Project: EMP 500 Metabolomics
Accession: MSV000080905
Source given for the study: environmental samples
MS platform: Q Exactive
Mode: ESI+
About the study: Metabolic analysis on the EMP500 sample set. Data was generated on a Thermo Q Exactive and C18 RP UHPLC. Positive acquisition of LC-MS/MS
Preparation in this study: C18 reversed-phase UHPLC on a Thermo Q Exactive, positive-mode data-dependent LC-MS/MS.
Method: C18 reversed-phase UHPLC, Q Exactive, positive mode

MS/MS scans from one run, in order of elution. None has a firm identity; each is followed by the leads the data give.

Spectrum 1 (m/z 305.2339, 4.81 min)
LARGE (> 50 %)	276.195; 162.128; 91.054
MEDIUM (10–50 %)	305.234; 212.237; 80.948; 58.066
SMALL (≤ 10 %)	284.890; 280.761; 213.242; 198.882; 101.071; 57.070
Fragments with one fitting formula: 162.128 C11H16N+, 101.071 C4H9N2O+, 91.054 C7H7+, 58.066 C3H8N+, 57.070 C4H9+. Formula candidates: C17H29N4O+ 0.11. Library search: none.

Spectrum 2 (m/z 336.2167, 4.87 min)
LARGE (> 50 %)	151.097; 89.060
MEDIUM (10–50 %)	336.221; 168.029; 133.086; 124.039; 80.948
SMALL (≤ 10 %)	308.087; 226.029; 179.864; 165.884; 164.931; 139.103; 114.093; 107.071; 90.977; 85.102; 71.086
Formula candidates: C19H30NO4+ 0.81. If C19H30NO4+: assigned ions: 168.029 C7H6NO4+, 151.097 C6H15O4+, 124.039 C6H6NO2+. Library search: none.

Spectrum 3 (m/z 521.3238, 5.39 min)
LARGE (> 50 %)	133.086; 89.060
MEDIUM (10–50 %)	521.324 [C28H50KO6+ precursor]; 177.112; 80.948
SMALL (≤ 10 %)	452.522; 424.061; 225.018; 210.063; 189.781; 137.062; 90.063; 87.044 [C4H7O2+]
Ion formula probably C28H50KO6+. This ion alone may not settle the call.

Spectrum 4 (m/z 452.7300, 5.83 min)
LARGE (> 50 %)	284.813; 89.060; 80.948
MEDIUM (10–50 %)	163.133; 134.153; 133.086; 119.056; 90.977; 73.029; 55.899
Fragments with one fitting formula: 163.133 C8H19O3+, 89.060 C4H9O2+, 73.029 C3H5O2+. No formula scored well. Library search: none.

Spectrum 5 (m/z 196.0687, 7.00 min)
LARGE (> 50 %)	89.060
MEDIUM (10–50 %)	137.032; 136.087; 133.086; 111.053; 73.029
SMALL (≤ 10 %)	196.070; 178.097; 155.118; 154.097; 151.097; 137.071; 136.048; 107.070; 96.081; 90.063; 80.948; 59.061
Fragments with one fitting formula: 89.060 C4H9O2+, 73.029 C3H5O2+. No formula scored well. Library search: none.

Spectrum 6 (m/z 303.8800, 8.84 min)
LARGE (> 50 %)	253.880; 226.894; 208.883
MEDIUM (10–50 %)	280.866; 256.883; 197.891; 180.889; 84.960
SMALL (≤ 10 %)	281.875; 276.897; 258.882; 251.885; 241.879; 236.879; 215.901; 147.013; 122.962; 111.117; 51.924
Likely inorganic or metal-containing ion.
